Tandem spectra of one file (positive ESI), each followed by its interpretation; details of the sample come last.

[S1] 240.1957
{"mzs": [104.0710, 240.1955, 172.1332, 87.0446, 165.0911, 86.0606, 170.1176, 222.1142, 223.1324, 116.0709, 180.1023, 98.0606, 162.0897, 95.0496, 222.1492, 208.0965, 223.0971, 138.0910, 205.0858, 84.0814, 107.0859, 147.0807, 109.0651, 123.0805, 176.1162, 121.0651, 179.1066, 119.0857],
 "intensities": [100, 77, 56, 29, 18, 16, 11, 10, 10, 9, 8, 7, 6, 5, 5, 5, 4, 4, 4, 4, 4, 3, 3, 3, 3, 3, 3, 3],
 "ann": ["C4H10NO2+", "C14H26NO2+ (precursor)", "C9H18NO2+ loss of C5H8", "C4H7O2+", "", "C4H8NO+", "C9H16NO2+ loss of C5H10", "", "", "C5H10NO2+", "", "C5H8NO+", "", "C6H7O+", "", "", "", "C8H12NO+", "", "", "", "", "", "", "", "", "", ""]}
Assignment: Likely formula C14H25NO2 ([M+H]+, ion C14H26NO2+). RT 300 s.
Candidates for C14H25NO2 [M+H]+, with the chance of each: CC(C)=CCN(CC=C(C)C)CCCC(=O)O (in silico) (11%) | other (89%)

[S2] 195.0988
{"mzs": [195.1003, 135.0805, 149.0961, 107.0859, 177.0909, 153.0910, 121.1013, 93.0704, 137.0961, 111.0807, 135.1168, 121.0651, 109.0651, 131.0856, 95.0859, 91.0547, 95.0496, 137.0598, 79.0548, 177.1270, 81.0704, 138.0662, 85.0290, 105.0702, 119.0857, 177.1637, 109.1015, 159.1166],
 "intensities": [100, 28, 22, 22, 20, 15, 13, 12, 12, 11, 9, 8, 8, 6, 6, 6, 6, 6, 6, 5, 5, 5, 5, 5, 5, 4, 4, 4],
 "ann": ["C9H16NaO3+ (precursor)", "C9H11O+ loss of H5NaO2", "", "C8H11+ loss of CH5NaO3", "", "C9H13O2+ loss of H3NaO", "", "C7H9+", "C9H13O+ loss of H3NaO2", "C7H11O+ loss of C2H5NaO2", "", "C8H9O+ loss of CH7NaO2", "C7H9O+ loss of C2H7NaO2", "", "C7H11+", "C7H7+", "C6H7O+", "", "C6H7+", "", "C6H9+", "", "C4H5O2+", "C8H9+ loss of CH7NaO3", "C9H11+ loss of H5NaO3", "", "C8H13+ loss of CH3NaO3", ""]}
Assignment: Best ion formula, uncertain: C9H16NaO3+. RT 311 s.

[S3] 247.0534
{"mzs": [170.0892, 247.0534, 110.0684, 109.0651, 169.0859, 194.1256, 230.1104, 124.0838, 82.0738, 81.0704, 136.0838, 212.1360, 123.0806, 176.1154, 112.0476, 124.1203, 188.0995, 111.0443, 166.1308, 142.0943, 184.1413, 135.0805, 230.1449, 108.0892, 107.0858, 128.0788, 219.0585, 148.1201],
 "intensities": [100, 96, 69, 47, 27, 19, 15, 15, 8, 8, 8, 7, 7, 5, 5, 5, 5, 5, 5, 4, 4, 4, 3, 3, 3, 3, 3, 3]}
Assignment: Fragments with one fitting formula: 109.0651 C7H9O+, 81.0704 C6H9+. RT 313 s.

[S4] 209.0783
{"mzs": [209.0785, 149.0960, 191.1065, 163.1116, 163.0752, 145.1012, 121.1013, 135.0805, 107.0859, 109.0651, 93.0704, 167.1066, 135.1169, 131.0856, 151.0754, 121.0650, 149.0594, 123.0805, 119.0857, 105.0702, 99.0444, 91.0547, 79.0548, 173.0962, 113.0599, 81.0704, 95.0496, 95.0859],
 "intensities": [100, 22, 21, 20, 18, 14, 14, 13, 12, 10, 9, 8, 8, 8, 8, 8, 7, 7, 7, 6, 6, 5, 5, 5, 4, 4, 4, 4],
 "ann": ["C9H14NaO4+ (precursor)", "", "", "", "", "", "", "C9H11O+ loss of H3NaO3", "C8H11+", "C7H9O+", "C7H9+", "", "", "", "C9H11O2+ loss of H3NaO2", "C8H9O+ loss of CH5NaO3", "C9H9O2+ loss of H5NaO2", "", "", "C8H9+", "C5H7O2+", "C7H7+", "C6H7+", "", "C6H9O2+ loss of C3H5NaO2", "C6H9+", "C6H7O+", "C7H11+"]}
Assignment: Best ion formula, uncertain: C9H14NaO4+. RT 318 s.

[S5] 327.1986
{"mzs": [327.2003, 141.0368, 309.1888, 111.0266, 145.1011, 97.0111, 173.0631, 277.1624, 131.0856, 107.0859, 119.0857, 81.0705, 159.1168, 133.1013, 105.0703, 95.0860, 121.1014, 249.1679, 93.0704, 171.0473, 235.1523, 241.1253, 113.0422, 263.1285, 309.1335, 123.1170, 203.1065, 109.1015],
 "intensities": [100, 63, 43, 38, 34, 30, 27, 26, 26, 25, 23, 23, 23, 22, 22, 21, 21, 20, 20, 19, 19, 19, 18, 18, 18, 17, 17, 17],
 "ann": ["C18H31O3S+ (precursor)", "C7H9OS+", "C18H29O2S+ loss of H2O", "C6H7S+", "C11H13+", "C5H5S+", "C8H13O2S+", "C17H25OS+ loss of CH6O2", "C10H11+", "C8H11+", "C9H11+", "C6H9+", "C12H15+", "", "C8H9+", "C7H11+", "", "C16H25S+ loss of C2H6O3", "C7H9+", "C8H11O2S+", "C15H23S+ loss of C3H8O3", "C13H21O2S+ loss of C5H10O", "C6H9S+", "", "", "C9H15+", "", "C8H13+"]}
Assignment: Composition C18H31O3S+; not identified further. A better scan would help confirm this. RT 324 s.

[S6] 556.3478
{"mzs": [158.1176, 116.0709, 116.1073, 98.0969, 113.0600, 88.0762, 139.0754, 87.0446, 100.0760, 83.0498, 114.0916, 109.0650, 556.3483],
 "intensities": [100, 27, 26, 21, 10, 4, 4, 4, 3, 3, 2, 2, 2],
 "ann": ["C8H16NO2+", "C5H10NO2+", "C6H14NO+", "C6H12N+", "C6H9O2+", "C4H10NO+", "", "", "", "", "", "", "C29H50NO9+ (precursor)"]}
Assignment: [M+H]+ of C29H49NO9; a weak lead is CCC1OOC(=O)C(C)C(O)C(C)C(OC2OC(C)CC(N(C)C)C2O)C2(C)CC(C)C3(OC1(C)C=C3C)O2 or something close to it. Likely class: Organooxygen compounds. RT 325 s.
Candidates for C29H49NO9 [M+H]+, with the chance of each: CCC1OC(=O)C(C)C(O)C(C)C(OC2OC(C)CC(N(C)C)C2O)C2(C)CC(C)C3(OC1(C)C=C3CO)O2 (20%) | CCC1OOC(=O)C(C)C(O)C(C)C(OC2OC(C)CC(N(C)C)C2O)C2(C)CC(C)C3(OC1(C)C=C3C)O2 (4%) | CCC1OC(=O)C(C)C(=O)C(C)C(OC2OC(C)CC(N(C)C)C2O)C2(C)CC(C)C3(O2)OC1(C)C(O)C3C (in silico) (3%) | other (73%)

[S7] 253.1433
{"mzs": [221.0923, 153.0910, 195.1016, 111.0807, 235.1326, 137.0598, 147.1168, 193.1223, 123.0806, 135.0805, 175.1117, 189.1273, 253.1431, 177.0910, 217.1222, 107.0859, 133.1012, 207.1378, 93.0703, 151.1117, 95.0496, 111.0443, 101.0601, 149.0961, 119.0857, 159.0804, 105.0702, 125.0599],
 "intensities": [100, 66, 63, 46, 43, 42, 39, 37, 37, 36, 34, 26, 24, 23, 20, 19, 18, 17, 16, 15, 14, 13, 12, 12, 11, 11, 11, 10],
 "ann": ["", "C9H13O2+", "C11H15O3+ loss of C3H6O", "C7H11O+", "C14H19O3+ loss of H2O", "C8H9O2+", "C11H15+", "C12H17O2+ loss of C2H4O2", "", "C9H11O+", "C12H15O+ loss of C2H6O3", "C13H17O+ loss of CH2O2 + H2O", "C14H21O4+ (precursor)", "C11H13O2+ loss of C3H8O2", "C14H17O2+ loss of 2 H2O", "C8H11+", "", "C13H19O2+ loss of CH2O2", "C7H9+", "C10H15O+", "C6H7O+", "C6H7O2+", "C5H9O2+", "C10H13O+", "C9H11+", "C11H11O+ loss of C3H10O3", "C8H9+", "C7H9O2+"]}
Assignment: Composition C14H21O4+; not identified further. RT 325 s.

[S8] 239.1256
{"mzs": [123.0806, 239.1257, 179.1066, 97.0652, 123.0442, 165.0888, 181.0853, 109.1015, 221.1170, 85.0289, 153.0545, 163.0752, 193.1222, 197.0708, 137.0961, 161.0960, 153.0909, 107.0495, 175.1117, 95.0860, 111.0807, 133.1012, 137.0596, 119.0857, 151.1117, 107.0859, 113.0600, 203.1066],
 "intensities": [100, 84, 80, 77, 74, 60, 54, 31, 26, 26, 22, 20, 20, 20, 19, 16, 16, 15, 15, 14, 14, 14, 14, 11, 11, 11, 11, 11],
 "ann": ["", "C11H20NaO4+ (precursor)", "C11H15O2+ loss of H5NaO2", "C6H9O+", "C7H7O2+", "C8H14NaO2+ loss of C3H6O2", "", "C8H13+", "", "C4H5O2+", "", "", "", "", "C9H13O+", "C11H13O+ loss of H7NaO3", "C9H13O2+ loss of C2H7NaO2", "C7H7O+", "", "C7H11+", "C7H11O+", "", "C8H9O2+", "C9H11+", "C10H15O+ loss of CH5NaO3", "C8H11+", "C6H9O2+", ""]}
Assignment: Best ion formula, uncertain: C11H20NaO4+. Another ion of the same compound would help confirm this. RT 327 s.

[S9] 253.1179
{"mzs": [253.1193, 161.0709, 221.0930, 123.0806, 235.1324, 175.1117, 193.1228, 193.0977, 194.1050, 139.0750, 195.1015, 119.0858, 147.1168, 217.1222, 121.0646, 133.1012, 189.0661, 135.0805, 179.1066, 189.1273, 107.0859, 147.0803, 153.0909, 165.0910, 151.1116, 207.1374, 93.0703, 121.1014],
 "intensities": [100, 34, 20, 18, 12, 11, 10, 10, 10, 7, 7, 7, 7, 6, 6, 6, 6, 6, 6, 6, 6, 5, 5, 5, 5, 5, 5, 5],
 "ann": ["C12H17N2O4+ (precursor)", "C9H9N2O+ loss of C3H8O3", "C11H13N2O3+ loss of CH4O", "", "", "", "", "C10H13N2O2+ loss of C2H4O2", "C10H14N2O2+•", "C8H11O2+", "C11H15O3+ loss of CH2N2O", "C9H11+", "C11H15+", "", "C8H9O+", "", "C10H9N2O2+ loss of C2H8O2", "C9H11O+", "C11H15O2+ loss of CH2N2O2", "", "C8H11+", "C10H11O+", "C9H13O2+", "C10H13O2+ loss of C2H4N2O2", "C10H15O+", "", "C7H9+", ""]}
Assignment: Likely formula C12H16N2O4 ([M+H]+, ion C12H17N2O4+). RT 338 s.

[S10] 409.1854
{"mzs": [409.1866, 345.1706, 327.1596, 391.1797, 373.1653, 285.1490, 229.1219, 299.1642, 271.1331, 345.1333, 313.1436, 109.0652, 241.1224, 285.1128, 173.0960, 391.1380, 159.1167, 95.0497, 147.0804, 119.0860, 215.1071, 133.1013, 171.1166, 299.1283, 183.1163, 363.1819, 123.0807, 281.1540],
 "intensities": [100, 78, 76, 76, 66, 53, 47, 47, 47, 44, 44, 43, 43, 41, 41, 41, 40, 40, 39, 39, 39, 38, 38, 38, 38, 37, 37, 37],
 "ann": ["C21H29O8+ (precursor)", "C20H25O5+ loss of CH2O2 + H2O", "C20H23O4+ loss of CH6O4", "", "C21H25O6+ loss of 2 H2O", "C18H21O3+", "C15H17O2+", "C19H23O3+", "C17H19O3+", "C19H21O6+ loss of C2H8O2", "C19H21O4+ loss of C2H8O4", "C7H9O+", "C16H17O2+", "", "C12H13O+", "", "C12H15+", "C6H7O+", "C10H11O+", "C9H11+", "C14H15O2+", "", "C13H15+", "C18H19O4+", "C14H15+", "C20H27O6+ loss of CH2O2", "", "C19H21O2+"]}
Assignment: Likely formula C21H28O8 ([M+H]+, ion C21H29O8+). RT 339 s.

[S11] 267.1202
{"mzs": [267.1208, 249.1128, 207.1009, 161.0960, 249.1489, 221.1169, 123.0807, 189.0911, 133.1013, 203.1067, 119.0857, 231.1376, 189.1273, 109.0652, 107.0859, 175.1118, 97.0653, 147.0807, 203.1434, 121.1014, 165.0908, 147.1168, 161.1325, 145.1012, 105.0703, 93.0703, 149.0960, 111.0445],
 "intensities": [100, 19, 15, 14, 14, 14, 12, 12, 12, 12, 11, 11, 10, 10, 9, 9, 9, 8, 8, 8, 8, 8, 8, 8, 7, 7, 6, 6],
 "ann": ["C12H20NaO5+ (precursor)", "", "", "C11H13O+", "", "", "", "C12H13O2+ loss of H7NaO3", "", "", "C9H11+", "", "", "C7H9O+", "C8H11+", "C12H15O+ loss of H5NaO4", "C6H9O+", "C10H11O+", "", "", "C10H13O2+", "C11H15+", "", "C11H13+", "C8H9+", "C7H9+", "C10H13O+", "C6H7O2+"]}
Assignment: Composition C12H20NaO5+; not identified further. Another ion of the same compound would help confirm this. RT 349 s.

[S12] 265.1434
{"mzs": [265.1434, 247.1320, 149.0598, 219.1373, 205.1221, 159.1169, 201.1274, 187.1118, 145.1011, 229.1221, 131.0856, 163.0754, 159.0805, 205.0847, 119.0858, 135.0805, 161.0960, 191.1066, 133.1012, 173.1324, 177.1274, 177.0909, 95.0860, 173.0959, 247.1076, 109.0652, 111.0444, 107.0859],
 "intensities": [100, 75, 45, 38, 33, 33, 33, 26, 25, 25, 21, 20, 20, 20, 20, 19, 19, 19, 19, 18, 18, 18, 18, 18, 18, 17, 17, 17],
 "ann": ["C15H21O4+ (precursor)", "", "C9H9O2+", "", "C13H17O2+ loss of C2H4O2", "C12H15+", "C14H17O+ loss of CH2O2 + H2O", "C13H15O+ loss of C2H6O3", "C11H13+", "C15H17O2+ loss of 2 H2O", "C10H11+", "C10H11O2+", "C11H11O+", "", "C9H11+", "C9H11O+", "C11H13O+", "C12H15O2+ loss of C3H6O2", "", "C13H17+ loss of C2H4O4", "C12H17O+ loss of C3H4O3", "C11H13O2+ loss of C4H8O2", "C7H11+", "C12H13O+ loss of C3H8O3", "", "C7H9O+", "C6H7O2+", "C8H11+"]}
Assignment: Composition C15H21O4+; not identified further. RT 349 s.
Candidates for C15H22O5 [M+H-H2O]+, with the chance of each: artemisinin, CC1CCC2C(C)C(=O)OC3OC4(C)CCC1C32OO4 (17%) | other (83%)

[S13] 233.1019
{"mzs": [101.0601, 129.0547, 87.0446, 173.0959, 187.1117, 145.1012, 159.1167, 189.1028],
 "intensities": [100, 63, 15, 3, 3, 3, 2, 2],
 "ann": ["C5H9O2+", "C6H9O3+", "C4H7O2+", "", "", "", "", ""]}
Assignment: Likely formula C10H16O6 ([M+H]+, ion C10H17O6+). RT 351 s.
Candidates for C10H16O6 [M+H]+, with the chance of each: 1-O-methyl 5-O-(propanoyloxymethyl) pentanedioate, CCC(=O)OCOC(=O)CCCC(=O)OC (5%) | (3-methoxy-3-oxopropyl) 2-formyloxypentanoate, CCCC(OC=O)C(=O)OCCC(=O)OC (5%) | 5-O-(1,3-dioxan-5-yl) 1-O-methyl pentanedioate, COC(=O)CCCC(=O)OC1COCOC1 (3%) | other (87%)

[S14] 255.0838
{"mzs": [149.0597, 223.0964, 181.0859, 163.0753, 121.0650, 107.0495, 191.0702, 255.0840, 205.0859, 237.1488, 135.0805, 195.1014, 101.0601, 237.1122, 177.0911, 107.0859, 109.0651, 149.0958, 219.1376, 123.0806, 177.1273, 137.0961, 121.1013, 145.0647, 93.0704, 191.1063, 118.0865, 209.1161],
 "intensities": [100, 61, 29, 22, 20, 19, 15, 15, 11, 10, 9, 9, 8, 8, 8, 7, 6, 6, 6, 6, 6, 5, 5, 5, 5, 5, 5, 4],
 "ann": ["C9H9O2+", "", "C10H13O3+ loss of H3NaO3", "C10H11O2+ loss of H5NaO4", "C8H9O+", "C7H7O+", "", "C10H16NaO6+ (precursor)", "", "", "C9H11O+", "", "C5H9O2+", "", "", "C8H11+", "C7H9O+", "", "", "", "", "C9H13O+", "", "", "C7H9+", "", "", ""]}
Assignment: Likely formula C10H16O6 ([M+Na]+, ion C10H16NaO6+). Another ion of the same compound would help confirm this. RT 352 s.

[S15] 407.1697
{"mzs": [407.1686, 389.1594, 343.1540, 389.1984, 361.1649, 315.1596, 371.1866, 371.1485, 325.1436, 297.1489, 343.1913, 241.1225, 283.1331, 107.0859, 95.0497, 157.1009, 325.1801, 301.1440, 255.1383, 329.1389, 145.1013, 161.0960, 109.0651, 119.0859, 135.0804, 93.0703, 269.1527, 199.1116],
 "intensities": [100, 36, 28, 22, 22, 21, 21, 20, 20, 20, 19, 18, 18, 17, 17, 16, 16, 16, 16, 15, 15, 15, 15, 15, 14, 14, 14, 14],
 "ann": ["C21H27O8+ (precursor)", "C21H25O7+ loss of H2O", "C20H23O5+ loss of CH2O2 + H2O", "", "C20H25O6+ loss of CH2O2", "C19H23O4+ loss of C2H4O4", "", "", "C20H21O4+ loss of CH6O4", "C19H21O3+", "", "C16H17O2+", "C18H19O3+", "C8H11+", "C6H7O+", "C12H13+", "", "C18H21O4+", "C17H19O2+", "C19H21O5+ loss of C2H6O3", "C11H13+", "C11H13O+", "C7H9O+", "C9H11+", "C9H11O+", "C7H9+", "", "C14H15O+"]}
Assignment: Likely formula C21H26O8 ([M+H]+, ion C21H27O8+). A better scan would help confirm this. RT 364 s.

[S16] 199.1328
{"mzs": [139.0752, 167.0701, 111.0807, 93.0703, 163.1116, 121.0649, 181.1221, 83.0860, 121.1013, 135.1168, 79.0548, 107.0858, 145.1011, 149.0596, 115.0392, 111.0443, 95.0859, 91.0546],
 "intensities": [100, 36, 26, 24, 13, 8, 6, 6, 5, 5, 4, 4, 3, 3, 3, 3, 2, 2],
 "ann": ["C8H11O2+ loss of C3H8O", "", "C7H11O+ loss of C4H8O2", "C7H9+", "C11H15O+ loss of 2 H2O", "C8H9O+ loss of C3H10O2", "C11H17O2+ loss of H2O", "C6H11+", "", "C10H15+ loss of CH2O2 + H2O", "", "", "", "", "", "", "", ""]}
Assignment: Likely formula C11H18O3 ([M+H]+, ion C11H19O3+). RT 372 s.

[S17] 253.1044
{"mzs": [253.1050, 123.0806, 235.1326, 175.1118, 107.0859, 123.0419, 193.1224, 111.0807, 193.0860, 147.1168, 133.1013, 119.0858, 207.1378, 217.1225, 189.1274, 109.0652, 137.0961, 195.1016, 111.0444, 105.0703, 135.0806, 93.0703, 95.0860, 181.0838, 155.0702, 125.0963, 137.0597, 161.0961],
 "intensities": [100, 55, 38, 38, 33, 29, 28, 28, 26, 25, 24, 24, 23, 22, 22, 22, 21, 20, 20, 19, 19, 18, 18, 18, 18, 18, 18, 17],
 "ann": ["C11H18NaO5+ (precursor)", "", "", "", "C8H11+", "C5H8NaO2+", "", "C7H11O+", "C11H13O3+ loss of H5NaO2", "", "", "C9H11+", "", "", "", "C7H9O+", "C9H13O+", "C11H15O3+ loss of H3NaO2", "C6H7O2+", "C8H9+", "C9H11O+", "C7H9+", "C7H11+", "C8H14NaO3+ loss of C3H4O2", "C8H11O3+ loss of C3H7NaO2", "C8H13O+", "C8H9O2+", "C11H13O+ loss of H5NaO4"]}
Assignment: Best ion formula, uncertain: C11H18NaO5+. RT 376 s.

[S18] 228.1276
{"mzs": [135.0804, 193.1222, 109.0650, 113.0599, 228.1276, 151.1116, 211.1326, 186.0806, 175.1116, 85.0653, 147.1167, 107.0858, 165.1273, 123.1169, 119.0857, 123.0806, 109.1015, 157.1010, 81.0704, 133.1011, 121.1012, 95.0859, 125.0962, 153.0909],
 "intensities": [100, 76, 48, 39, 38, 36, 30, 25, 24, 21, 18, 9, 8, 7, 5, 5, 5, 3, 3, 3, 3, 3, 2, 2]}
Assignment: Composition C9H18N5S+; not identified further. A better scan would help confirm this. Much of the strong signal is not assigned to this ion. RT 381 s.

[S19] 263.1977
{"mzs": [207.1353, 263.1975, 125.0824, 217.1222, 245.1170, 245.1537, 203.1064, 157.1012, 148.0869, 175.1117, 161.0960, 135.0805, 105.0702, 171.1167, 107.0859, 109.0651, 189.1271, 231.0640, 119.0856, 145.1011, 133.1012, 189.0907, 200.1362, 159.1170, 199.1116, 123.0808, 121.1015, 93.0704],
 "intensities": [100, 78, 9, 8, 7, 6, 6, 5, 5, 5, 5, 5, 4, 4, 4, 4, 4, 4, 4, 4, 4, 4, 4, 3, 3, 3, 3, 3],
 "ann": ["C9H15N6+ loss of C4H8", "C13H23N6+ (precursor)", "C5H9N4+", "", "", "", "", "", "C8H10N3+", "", "", "", "C8H9+", "", "C8H11+", "", "", "", "", "", "", "", "", "", "", "", "", ""]}
Assignment: Likely formula C13H22N6 ([M+H]+, ion C13H23N6+). Likely class: Triazines. A better scan would help confirm this. RT 390 s.
Candidates for C13H22N6 [M+H]+, with the chance of each: CC(C)(C)Nc1nc(NC2CC2)nc(NC2CC2)n1 (in silico) (13%) | other (87%)

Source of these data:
Source given for the study: environmental samples
MS platform: Q Exactive
Study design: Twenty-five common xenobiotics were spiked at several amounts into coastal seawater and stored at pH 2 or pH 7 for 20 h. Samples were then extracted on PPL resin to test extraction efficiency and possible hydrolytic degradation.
This injection: material: seawater extracted on PPL resin; setting: coastal seawater pier; dose: 100 ng; storage ph: 2; treatment: xenobiotic mix spike; time: 20 h
Study: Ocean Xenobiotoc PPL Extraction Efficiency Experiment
